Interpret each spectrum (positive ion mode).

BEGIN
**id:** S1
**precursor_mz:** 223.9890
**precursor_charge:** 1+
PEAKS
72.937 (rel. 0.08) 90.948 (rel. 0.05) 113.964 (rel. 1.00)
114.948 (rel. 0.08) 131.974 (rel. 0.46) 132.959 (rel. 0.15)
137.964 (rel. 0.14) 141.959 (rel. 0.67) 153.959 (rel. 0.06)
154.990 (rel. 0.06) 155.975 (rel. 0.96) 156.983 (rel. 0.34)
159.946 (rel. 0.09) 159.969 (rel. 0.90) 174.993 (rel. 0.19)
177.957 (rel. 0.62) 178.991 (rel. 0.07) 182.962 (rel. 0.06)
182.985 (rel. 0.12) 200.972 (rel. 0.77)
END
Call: Reads as inorganic or metal-containing ion. RT = 328 s

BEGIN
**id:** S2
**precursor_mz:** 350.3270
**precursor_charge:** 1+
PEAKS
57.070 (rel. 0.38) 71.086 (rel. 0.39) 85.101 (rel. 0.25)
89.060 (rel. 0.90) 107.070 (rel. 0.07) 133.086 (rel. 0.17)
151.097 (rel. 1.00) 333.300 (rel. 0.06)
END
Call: [M+NH4]+ of C19H40O4; a weak lead is 2-[2-(2-tridecoxyethoxy)ethoxy]ethanol, CCCCCCCCCCCCCOCCOCCOCCO or something close to it. Likely class: Organooxygen compounds. RT = 333 s.
Possible structures for C19H40O4 [M+NH4]+ (probability): 2-[2-(2-tridecoxyethoxy)ethoxy]ethanol, CCCCCCCCCCCCCOCCOCCOCCO (0.59) | 2-[2-[2-(11-methyldodecoxy)ethoxy]ethoxy]ethanol, CC(C)CCCCCCCCCCOCCOCCOCCO (0.07) | other (0.34)
Assigned peaks: 333.300 C19H41O4+ | 151.097 C6H15O4+ | 107.070 C4H11O3+ | 85.101 C6H13+ | 71.086 C5H11+ | 57.070 C4H9+

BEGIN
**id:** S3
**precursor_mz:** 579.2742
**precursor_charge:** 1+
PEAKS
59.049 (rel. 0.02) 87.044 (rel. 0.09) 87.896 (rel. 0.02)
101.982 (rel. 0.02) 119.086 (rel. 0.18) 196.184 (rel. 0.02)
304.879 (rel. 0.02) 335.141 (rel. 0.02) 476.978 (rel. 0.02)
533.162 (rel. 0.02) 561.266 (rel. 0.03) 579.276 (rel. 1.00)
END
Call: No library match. Formula candidates: C29H43N2O8S+ (63% of fragment height). Mass differences fit H2O to 561.266. By mass alone: 119.086 C9H11+, 87.044 C4H7O2+, 59.049 C3H7O+. RT = 330 s

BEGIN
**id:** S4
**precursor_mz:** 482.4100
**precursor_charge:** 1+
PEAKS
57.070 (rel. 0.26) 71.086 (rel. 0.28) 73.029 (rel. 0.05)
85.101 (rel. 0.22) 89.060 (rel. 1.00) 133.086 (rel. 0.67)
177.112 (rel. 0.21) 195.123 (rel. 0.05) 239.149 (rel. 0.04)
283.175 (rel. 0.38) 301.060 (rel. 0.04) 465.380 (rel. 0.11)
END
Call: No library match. Formula: undetermined. By mass alone: 133.086 C6H13O3+, 89.060 C4H9O2+, 85.101 C6H13+, 71.086 C5H11+, 57.070 C4H9+. Often a marker: 133.086 (polyethylene glycol unit), 89.060 (polyethylene glycol unit); isomers are possible. RT = 332 s

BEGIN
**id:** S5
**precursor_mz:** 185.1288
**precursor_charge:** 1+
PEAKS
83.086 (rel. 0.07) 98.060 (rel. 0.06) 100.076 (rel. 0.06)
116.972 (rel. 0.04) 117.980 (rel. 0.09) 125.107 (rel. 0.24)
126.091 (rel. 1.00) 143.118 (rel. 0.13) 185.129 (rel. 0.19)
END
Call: [M+H]+ of C9H16N2O2; best candidate, uncertain: N-[3-(2-oxopyrrolidin-1-yl)propyl]acetamide, CC(=O)NCCCN1CCCC1=O. RT = 329 s.
Possible structures for C9H16N2O2 [M+H]+ (probability): N-[3-(2-oxopyrrolidin-1-yl)propyl]acetamide, CC(=O)NCCCN1CCCC1=O (0.67) | other (0.33)
Assigned peaks: 185.129 precursor | 143.118 C7H15N2O+ | 126.091 C7H12NO+ | 125.107 C7H13N2+ | 100.076 C5H10NO+ | 98.060 C5H8NO+ | 83.086 C6H11+

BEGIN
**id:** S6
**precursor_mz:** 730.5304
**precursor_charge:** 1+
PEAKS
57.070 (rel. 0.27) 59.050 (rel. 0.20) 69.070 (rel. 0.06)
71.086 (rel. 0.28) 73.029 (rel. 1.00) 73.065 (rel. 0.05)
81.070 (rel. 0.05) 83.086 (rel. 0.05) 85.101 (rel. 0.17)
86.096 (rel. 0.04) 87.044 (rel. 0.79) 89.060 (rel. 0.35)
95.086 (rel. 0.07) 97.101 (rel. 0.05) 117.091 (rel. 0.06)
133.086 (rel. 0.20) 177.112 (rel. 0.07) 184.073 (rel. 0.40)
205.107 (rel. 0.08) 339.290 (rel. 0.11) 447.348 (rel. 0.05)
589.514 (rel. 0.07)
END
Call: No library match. Formula: undetermined. By mass alone: 117.091 C6H13O2+, 97.101 C7H13+, 95.086 C7H11+, 89.060 C4H9O2+, 87.044 C4H7O2+, 85.101 C6H13+, 73.029 C3H5O2+, 71.086 C5H11+, 69.070 C5H9+, 59.050 C3H7O+, 57.070 C4H9+. Often a marker: 89.060 (polyethylene glycol unit); isomers are possible. RT = 335 s

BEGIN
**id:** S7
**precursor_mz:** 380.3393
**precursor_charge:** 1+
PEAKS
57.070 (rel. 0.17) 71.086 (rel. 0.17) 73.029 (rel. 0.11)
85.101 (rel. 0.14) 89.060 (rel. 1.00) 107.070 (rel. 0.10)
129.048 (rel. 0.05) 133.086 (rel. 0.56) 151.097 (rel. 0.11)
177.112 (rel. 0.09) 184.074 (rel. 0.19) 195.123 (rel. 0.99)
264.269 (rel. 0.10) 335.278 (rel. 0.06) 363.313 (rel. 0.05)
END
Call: [M+NH4]+ of C20H42O5; probably 3,6,9,12-Tetraoxatetracosan-1-ol, CCCCCCCCCCCCOCCOCCOCCOCCO or a near isomer. Likely class: Organooxygen compounds. RT = 328 s.
Possible structures for C20H42O5 [M+NH4]+ (probability): 3,6,9,12-Tetraoxatetracosan-1-ol, CCCCCCCCCCCCOCCOCCOCCOCCO (0.78) | 2-[2-[2-[2-(5-methylundecoxy)ethoxy]ethoxy]ethoxy]ethanol, CCCCCCC(C)CCCCOCCOCCOCCOCCO (0.05) | other (0.17)
Assigned peaks: 363.313 C20H43O5+ | 335.278 C18H39O5+ | 264.269 C18H34N+ | 195.123 C8H19O5+ | 151.097 C6H15O4+ | 107.070 C4H11O3+ | 85.101 C6H13+ | 73.029 C3H5O2+ | 71.086 C5H11+ | 57.070 C4H9+

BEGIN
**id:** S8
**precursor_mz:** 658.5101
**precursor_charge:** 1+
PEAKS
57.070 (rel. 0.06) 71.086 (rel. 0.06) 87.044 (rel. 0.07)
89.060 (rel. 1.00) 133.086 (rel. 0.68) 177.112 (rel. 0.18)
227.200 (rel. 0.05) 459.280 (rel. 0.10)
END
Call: Ion C33H72NO11+, likely [M+NH4]+ of C33H68O11; structure open. Likely class: Organooxygen compounds. RT = 333 s.
Possible structures for C33H68O11 [M+NH4]+ (probability): C13-Alcohol-10-ethoxylate, CCCCCCCCCCCCCOCCOCCOCCOCCOCCOCCOCCOCCOCCOCCO (0.23) | CCCCCCCCCCCC(C)OCCOCCOCCOCCOCCOCCOCCOCCOCCOCCO (0.20) | CC(C)CCCCCCCCCCOCCOCCOCCOCCOCCOCCOCCOCCOCCOCCO (0.05) | other (0.52)
Assigned peaks: 459.280 C20H43O11+ | 227.200 C14H27O2+ | 177.112 C8H17O4+ | 133.086 C6H13O3+ | 89.060 C4H9O2+ | 87.044 C4H7O2+ | 71.086 C5H11+ | 57.070 C4H9+

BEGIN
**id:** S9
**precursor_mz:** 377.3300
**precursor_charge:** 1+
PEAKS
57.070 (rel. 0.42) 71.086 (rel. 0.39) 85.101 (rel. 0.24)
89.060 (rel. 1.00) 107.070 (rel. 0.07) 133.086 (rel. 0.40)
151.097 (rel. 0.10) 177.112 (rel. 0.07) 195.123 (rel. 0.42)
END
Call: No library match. Formula: undetermined. By mass alone: 133.086 C6H13O3+, 107.070 C4H11O3+, 89.060 C4H9O2+, 85.101 C6H13+, 71.086 C5H11+, 57.070 C4H9+. Often a marker: 133.086 (polyethylene glycol unit), 89.060 (polyethylene glycol unit); isomers are possible. RT = 332 s

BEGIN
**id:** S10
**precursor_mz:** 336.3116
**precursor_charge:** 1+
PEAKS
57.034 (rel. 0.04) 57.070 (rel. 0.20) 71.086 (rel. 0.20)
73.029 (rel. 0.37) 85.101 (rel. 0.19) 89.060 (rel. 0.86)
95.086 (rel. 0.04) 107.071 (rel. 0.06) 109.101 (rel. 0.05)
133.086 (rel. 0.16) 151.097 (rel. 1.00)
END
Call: [M+NH4]+ of C18H38O4; probably Triethylene Glycol Monododecyl Ether, CCCCCCCCCCCCOCCOCCOCCO or a near isomer. Likely class: Organooxygen compounds. RT = 329 s.
Possible structures for C18H38O4 [M+NH4]+ (probability): Triethylene Glycol Monododecyl Ether, CCCCCCCCCCCCOCCOCCOCCO (0.77) | 2-[2-[2-(10-methylundecoxy)ethoxy]ethoxy]ethanol, CC(C)CCCCCCCCCOCCOCCOCCO (0.03) | other (0.20)
Assigned peaks: 151.097 C6H15O4+ | 109.101 C8H13+ | 107.071 C4H11O3+ | 95.086 C7H11+ | 85.101 C6H13+ | 73.029 C3H5O2+ | 71.086 C5H11+ | 57.070 C4H9+ | 57.034 C3H5O+

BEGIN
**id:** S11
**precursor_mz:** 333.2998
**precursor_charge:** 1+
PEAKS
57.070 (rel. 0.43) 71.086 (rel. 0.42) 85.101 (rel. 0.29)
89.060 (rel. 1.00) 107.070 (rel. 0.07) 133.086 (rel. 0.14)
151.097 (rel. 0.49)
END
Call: [M+H]+ of C19H40O4; a weak lead is 2-[2-(2-tridecoxyethoxy)ethoxy]ethanol, CCCCCCCCCCCCCOCCOCCOCCO or something close to it. Likely class: Organooxygen compounds. RT = 334 s.
Possible structures for C19H40O4 [M+H]+ (probability): 2-[2-(2-tridecoxyethoxy)ethoxy]ethanol, CCCCCCCCCCCCCOCCOCCOCCO (0.65) | 2-[2-[2-(11-methyldodecoxy)ethoxy]ethoxy]ethanol, CC(C)CCCCCCCCCCOCCOCCOCCO (0.04) | other (0.31)
Assigned peaks: 151.097 C6H15O4+ | 107.070 C4H11O3+ | 85.101 C6H13+ | 71.086 C5H11+ | 57.070 C4H9+

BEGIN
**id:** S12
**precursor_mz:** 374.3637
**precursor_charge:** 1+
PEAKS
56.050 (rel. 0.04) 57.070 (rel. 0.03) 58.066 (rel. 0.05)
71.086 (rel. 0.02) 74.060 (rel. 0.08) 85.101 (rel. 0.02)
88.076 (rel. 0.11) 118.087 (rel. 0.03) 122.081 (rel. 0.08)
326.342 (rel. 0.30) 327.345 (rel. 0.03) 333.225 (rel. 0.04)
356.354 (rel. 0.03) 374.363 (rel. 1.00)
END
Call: [M+H]+ of C22H47NO3; a weak lead is N,N-bis(2-hydroxyethyl)octadecan-1-amine oxide, CCCCCCCCCCCCCCCCCC[N+]([O-])(CCO)CCO or something close to it. Likely class: Organonitrogen compounds. RT = 332 s.
Possible structures for C22H47NO3 [M+H]+ (probability): N,N-bis(2-hydroxyethyl)octadecan-1-amine oxide, CCCCCCCCCCCCCCCCCC[N+]([O-])(CCO)CCO (0.60) | other (0.40)
Assigned peaks: 374.363 precursor | 356.354 C22H46NO2+ | 326.342 C21H44NO+ | 122.081 C4H12NO3+ | 118.087 C5H12NO2+ | 88.076 C4H10NO+ | 85.101 C6H13+ | 74.060 C3H8NO+ | 71.086 C5H11+ | 58.066 C3H8N+ | 57.070 C4H9+ | 56.050 C3H6N+

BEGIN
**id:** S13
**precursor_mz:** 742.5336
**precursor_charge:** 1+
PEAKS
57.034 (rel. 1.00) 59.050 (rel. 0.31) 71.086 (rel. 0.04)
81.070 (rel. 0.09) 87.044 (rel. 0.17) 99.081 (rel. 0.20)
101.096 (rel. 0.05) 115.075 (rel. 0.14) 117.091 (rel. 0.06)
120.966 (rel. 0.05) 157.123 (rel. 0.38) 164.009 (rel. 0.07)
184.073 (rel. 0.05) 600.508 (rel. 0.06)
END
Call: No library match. Formula: undetermined. By mass alone: 157.123 C9H17O2+, 101.096 C6H13O+, 99.081 C6H11O+, 87.044 C4H7O2+, 81.070 C6H9+, 59.050 C3H7O+, 57.034 C3H5O+. RT = 335 s

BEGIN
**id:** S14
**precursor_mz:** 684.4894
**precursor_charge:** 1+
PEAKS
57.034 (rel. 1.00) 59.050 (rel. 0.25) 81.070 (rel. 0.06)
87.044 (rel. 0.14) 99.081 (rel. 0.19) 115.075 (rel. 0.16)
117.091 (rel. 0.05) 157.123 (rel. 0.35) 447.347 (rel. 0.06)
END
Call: Ion formula probably C34H70NO12+. RT = 331 s.
Assigned peaks: 157.123 C9H17O2+ | 117.091 C6H13O2+ | 115.075 C6H11O2+ | 99.081 C6H11O+ | 87.044 C4H7O2+ | 81.070 C6H9+ | 59.050 C3H7O+ | 57.034 C3H5O+

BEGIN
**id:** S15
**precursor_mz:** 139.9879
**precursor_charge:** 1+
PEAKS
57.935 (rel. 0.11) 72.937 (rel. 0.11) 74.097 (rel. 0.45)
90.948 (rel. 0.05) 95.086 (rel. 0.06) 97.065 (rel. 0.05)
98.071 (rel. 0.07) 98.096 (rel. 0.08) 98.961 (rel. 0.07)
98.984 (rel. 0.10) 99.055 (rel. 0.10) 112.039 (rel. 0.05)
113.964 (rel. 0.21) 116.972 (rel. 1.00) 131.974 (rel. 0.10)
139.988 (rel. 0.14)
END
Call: Reads as inorganic or metal-containing ion. RT = 336 s

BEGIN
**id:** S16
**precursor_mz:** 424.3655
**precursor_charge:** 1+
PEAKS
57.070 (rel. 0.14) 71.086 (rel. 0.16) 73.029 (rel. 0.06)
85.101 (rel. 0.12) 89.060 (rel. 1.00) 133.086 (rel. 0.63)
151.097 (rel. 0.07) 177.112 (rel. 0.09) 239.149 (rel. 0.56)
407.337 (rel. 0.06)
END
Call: [M+NH4]+ of C22H46O6; probably Laureth-5, CCCCCCCCCCCCOCCOCCOCCOCCOCCO or a near isomer. Likely class: Organooxygen compounds. RT = 328 s.
Possible structures for C22H46O6 [M+NH4]+ (probability): Laureth-5, CCCCCCCCCCCCOCCOCCOCCOCCOCCO (0.48) | CCCCCCCCCCC(C)OCCOCCOCCOCCOCCO (0.17) | CCCCCCCCCC(CC)OCCOCCOCCOCCOCCO (0.09) | CCCCCCCC(CCCC)OCCOCCOCCOCCOCCO (0.04) | other (0.22)
Assigned peaks: 407.337 C22H47O6+ | 239.149 C10H23O6+ | 151.097 C6H15O4+ | 85.101 C6H13+ | 73.029 C3H5O2+ | 71.086 C5H11+ | 57.070 C4H9+

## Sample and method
Organism or sample type: Homo sapiens
Acquired on: Q Exactive
Material: urine
Clinical group: healthy
Extract: methanol
Method: C18 positive ESI, Q Exactive
Title: Amerindians UrbanizationGradient
Repository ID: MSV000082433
